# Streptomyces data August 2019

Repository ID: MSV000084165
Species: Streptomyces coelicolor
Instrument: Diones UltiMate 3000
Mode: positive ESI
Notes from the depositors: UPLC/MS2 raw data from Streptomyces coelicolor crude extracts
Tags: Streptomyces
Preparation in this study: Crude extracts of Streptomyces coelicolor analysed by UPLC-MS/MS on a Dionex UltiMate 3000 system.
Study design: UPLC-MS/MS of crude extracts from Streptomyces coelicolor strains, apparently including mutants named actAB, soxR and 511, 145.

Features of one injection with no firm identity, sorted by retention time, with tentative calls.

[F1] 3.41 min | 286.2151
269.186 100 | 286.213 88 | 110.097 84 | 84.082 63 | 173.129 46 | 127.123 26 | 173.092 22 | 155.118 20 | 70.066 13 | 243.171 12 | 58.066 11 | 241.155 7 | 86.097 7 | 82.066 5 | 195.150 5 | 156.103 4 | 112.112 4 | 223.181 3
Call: Small ions: 127.123 C7H15N2+, 86.097 C5H12N+, 84.082 C5H10N+, 82.066 C5H8N+, 70.066 C4H8N+, 58.066 C3H8N+. Possible markers: 84.082 (lysine or pipecolate immonium). Formula: undetermined. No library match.

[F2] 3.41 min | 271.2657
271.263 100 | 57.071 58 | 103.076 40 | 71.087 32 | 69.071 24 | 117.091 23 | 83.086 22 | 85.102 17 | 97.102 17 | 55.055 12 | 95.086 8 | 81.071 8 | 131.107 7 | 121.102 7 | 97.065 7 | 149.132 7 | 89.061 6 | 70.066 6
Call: Small ions: 97.102 C7H13+, 89.061 C4H9O2+, 85.102 C6H13+, 83.086 C6H11+, 71.087 C5H11+, 70.066 C4H8N+, 69.071 C5H9+, 57.071 C4H9+, 55.055 C4H7+. Formula: undetermined. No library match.

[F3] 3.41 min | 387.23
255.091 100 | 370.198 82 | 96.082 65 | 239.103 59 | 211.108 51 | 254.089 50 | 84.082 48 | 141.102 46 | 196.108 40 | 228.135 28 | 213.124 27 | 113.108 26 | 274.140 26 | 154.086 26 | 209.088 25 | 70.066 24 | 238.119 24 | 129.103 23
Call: Small ions: 113.108 C6H13N2+, 96.082 C6H10N+, 84.082 C5H10N+, 70.066 C4H8N+. Possible markers: 84.082 (lysine or pipecolate immonium), 70.066 (proline immonium). Formula: undetermined. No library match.

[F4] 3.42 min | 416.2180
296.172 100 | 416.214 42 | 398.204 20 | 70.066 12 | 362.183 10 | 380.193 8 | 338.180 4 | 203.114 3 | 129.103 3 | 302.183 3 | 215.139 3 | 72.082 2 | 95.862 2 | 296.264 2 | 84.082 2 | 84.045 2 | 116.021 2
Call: Small ions: 70.066 C4H8N+. Formula: undetermined. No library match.

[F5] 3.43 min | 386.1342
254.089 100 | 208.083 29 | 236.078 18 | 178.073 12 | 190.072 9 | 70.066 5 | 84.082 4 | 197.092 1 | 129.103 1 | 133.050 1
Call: Formula: undetermined. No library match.

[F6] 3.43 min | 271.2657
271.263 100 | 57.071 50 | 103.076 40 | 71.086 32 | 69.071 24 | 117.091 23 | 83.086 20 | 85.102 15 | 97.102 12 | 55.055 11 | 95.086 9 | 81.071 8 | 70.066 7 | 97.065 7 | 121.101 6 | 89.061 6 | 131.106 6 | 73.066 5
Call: Small ions: 97.102 C7H13+, 89.061 C4H9O2+, 85.102 C6H13+, 83.086 C6H11+, 71.086 C5H11+, 70.066 C4H8N+, 69.071 C5H9+, 57.071 C4H9+, 55.055 C4H7+. Formula: undetermined. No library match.

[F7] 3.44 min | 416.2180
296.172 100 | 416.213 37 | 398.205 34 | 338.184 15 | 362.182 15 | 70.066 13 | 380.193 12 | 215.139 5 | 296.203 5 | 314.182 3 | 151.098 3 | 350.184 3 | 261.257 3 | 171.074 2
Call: Small ions: 70.066 C4H8N+. Formula: undetermined. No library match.

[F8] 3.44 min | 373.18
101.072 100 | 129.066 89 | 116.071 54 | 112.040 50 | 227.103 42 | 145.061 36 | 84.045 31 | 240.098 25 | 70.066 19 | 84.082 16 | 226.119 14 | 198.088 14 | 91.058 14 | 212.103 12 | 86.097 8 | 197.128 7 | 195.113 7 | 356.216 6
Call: Small ions: 116.071 C5H10NO2+, 101.072 C4H9N2O+, 86.097 C5H12N+, 84.082 C5H10N+, 84.045 C4H6NO+, 70.066 C4H8N+. Possible markers: 84.082 (lysine or pipecolate immonium), 84.045 (glutamate or glutamine fragment), 70.066 (proline immonium). Formula: undetermined. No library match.

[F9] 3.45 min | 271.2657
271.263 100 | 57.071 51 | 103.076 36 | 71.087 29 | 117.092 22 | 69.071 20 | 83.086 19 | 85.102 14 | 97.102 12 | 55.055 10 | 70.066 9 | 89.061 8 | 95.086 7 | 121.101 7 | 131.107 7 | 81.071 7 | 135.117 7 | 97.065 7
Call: Small ions: 97.102 C7H13+, 89.061 C4H9O2+, 85.102 C6H13+, 83.086 C6H11+, 71.087 C5H11+, 70.066 C4H8N+, 69.071 C5H9+, 57.071 C4H9+, 55.055 C4H7+. Possible markers: 70.066 (proline immonium). Formula: undetermined. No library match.

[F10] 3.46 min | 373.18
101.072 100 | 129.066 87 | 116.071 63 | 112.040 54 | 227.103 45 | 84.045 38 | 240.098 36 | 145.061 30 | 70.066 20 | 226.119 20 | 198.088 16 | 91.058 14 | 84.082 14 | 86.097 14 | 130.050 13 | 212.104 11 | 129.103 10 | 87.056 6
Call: Small ions: 116.071 C5H10NO2+, 101.072 C4H9N2O+, 87.056 C3H7N2O+, 86.097 C5H12N+, 84.082 C5H10N+, 84.045 C4H6NO+, 70.066 C4H8N+. Possible markers: 84.045 (glutamate or glutamine fragment), 70.066 (proline immonium). Formula: undetermined. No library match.

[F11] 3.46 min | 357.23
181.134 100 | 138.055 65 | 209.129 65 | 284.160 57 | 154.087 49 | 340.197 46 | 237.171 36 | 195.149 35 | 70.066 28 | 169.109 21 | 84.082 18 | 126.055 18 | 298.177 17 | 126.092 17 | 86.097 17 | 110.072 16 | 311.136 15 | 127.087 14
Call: Small ions: 86.097 C5H12N+, 84.082 C5H10N+, 70.066 C4H8N+. Possible markers: 86.097 (leucine or isoleucine immonium), 84.082 (lysine or pipecolate immonium), 70.066 (proline immonium). Formula: undetermined. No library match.

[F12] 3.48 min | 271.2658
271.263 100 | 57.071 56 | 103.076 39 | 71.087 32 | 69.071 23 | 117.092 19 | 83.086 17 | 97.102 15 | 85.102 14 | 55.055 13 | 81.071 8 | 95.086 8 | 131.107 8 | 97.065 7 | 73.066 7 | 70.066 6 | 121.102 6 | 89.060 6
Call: Small ions: 97.102 C7H13+, 89.060 C4H9O2+, 85.102 C6H13+, 83.086 C6H11+, 71.087 C5H11+, 70.066 C4H8N+, 69.071 C5H9+, 57.071 C4H9+, 55.055 C4H7+. Formula: undetermined. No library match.

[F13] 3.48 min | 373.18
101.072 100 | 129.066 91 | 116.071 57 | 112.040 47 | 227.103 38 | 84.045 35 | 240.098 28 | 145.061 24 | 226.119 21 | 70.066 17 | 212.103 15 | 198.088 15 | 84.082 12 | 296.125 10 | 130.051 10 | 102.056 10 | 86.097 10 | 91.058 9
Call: Small ions: 116.071 C5H10NO2+, 102.056 C4H8NO2+, 101.072 C4H9N2O+, 86.097 C5H12N+, 84.082 C5H10N+, 84.045 C4H6NO+, 70.066 C4H8N+. Possible markers: 84.045 (glutamate or glutamine fragment), 70.066 (proline immonium). Formula: undetermined. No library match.

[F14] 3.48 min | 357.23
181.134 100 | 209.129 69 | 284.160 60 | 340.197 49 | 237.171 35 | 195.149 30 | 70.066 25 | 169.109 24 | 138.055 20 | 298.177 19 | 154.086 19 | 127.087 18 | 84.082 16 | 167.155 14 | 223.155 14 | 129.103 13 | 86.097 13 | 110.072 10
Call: Small ions: 86.097 C5H12N+, 84.082 C5H10N+, 70.066 C4H8N+. Possible markers: 84.082 (lysine or pipecolate immonium), 70.066 (proline immonium). Formula: undetermined. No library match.

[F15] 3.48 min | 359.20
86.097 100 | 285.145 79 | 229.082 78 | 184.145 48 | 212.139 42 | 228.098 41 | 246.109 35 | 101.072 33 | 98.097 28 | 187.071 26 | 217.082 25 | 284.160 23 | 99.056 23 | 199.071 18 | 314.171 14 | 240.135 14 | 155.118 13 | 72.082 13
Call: Small ions: 101.072 C4H9N2O+, 99.056 C4H7N2O+, 98.097 C6H12N+, 86.097 C5H12N+, 72.082 C4H10N+. Possible markers: 86.097 (leucine or isoleucine immonium). Formula: undetermined. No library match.

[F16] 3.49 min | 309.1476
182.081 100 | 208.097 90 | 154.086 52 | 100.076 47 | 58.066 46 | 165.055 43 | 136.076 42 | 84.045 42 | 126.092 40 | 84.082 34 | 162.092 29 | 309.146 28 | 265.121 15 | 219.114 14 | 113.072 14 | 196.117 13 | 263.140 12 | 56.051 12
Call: Small ions: 113.072 C5H9N2O+, 84.082 C5H10N+, 84.045 C4H6NO+, 58.066 C3H8N+, 56.051 C3H6N+. Possible markers: 84.082 (lysine or pipecolate immonium), 84.045 (glutamate or glutamine fragment). Formula: undetermined. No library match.

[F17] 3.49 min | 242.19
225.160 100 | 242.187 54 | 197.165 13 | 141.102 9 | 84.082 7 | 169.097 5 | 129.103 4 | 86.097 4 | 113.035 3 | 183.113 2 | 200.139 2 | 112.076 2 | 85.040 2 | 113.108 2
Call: Small ions: 84.082 C5H10N+. Formula: undetermined. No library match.

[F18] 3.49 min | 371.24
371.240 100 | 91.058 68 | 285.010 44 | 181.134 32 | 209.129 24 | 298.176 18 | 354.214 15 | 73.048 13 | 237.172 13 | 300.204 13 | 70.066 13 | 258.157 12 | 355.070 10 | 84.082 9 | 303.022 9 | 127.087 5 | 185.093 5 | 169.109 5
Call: Small ions: 84.082 C5H10N+, 70.066 C4H8N+. Possible markers: 70.066 (proline immonium). Formula: undetermined. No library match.

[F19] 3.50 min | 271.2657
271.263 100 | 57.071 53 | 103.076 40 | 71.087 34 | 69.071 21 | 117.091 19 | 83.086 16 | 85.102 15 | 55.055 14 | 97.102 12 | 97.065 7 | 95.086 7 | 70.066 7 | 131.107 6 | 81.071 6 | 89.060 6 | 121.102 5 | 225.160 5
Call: Small ions: 97.102 C7H13+, 89.060 C4H9O2+, 85.102 C6H13+, 83.086 C6H11+, 71.087 C5H11+, 70.066 C4H8N+, 69.071 C5H9+, 57.071 C4H9+, 55.055 C4H7+. Formula: undetermined. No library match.

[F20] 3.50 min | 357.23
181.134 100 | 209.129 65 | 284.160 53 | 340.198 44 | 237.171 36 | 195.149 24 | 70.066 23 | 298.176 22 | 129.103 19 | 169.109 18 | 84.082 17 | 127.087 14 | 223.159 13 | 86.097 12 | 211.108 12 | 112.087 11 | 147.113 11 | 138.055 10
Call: Small ions: 86.097 C5H12N+, 84.082 C5H10N+, 70.066 C4H8N+. Possible markers: 84.082 (lysine or pipecolate immonium), 70.066 (proline immonium). Formula: undetermined. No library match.

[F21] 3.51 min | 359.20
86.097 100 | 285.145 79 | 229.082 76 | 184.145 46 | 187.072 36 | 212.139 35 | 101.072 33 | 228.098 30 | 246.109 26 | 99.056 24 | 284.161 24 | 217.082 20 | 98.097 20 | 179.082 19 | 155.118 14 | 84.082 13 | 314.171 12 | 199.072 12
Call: Small ions: 101.072 C4H9N2O+, 99.056 C4H7N2O+, 98.097 C6H12N+, 86.097 C5H12N+, 84.082 C5H10N+. Possible markers: 86.097 (leucine or isoleucine immonium). Formula: undetermined. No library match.

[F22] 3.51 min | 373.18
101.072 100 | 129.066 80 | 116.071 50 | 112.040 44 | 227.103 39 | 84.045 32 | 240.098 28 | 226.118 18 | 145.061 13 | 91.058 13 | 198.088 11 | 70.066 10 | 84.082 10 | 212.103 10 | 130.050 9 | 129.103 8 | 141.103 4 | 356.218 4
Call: Small ions: 116.071 C5H10NO2+, 101.072 C4H9N2O+, 84.082 C5H10N+, 84.045 C4H6NO+, 70.066 C4H8N+. Possible markers: 84.045 (glutamate or glutamine fragment). Formula: undetermined. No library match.

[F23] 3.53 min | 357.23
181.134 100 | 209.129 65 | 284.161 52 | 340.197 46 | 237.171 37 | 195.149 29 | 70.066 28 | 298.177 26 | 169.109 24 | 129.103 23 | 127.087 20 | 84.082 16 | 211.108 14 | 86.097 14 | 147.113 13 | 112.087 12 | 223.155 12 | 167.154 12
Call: Small ions: 86.097 C5H12N+, 84.082 C5H10N+, 70.066 C4H8N+. Possible markers: 84.082 (lysine or pipecolate immonium), 70.066 (proline immonium). Formula: undetermined. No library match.

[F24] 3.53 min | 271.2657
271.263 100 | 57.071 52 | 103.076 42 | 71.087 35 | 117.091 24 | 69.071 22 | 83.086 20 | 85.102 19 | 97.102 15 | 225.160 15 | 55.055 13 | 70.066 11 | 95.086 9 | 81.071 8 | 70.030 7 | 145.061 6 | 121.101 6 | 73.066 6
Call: Small ions: 97.102 C7H13+, 85.102 C6H13+, 83.086 C6H11+, 71.087 C5H11+, 70.066 C4H8N+, 70.030 C3H4NO+, 69.071 C5H9+, 57.071 C4H9+, 55.055 C4H7+. Possible markers: 70.066 (proline immonium). Formula: undetermined. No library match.

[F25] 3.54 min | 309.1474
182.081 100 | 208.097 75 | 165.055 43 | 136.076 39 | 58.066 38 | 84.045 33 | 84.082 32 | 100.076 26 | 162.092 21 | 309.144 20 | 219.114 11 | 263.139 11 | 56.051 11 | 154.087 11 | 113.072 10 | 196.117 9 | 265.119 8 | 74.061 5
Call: Small ions: 84.082 C5H10N+, 84.045 C4H6NO+, 58.066 C3H8N+, 56.051 C3H6N+. Possible markers: 84.082 (lysine or pipecolate immonium), 84.045 (glutamate or glutamine fragment). Formula: undetermined. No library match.
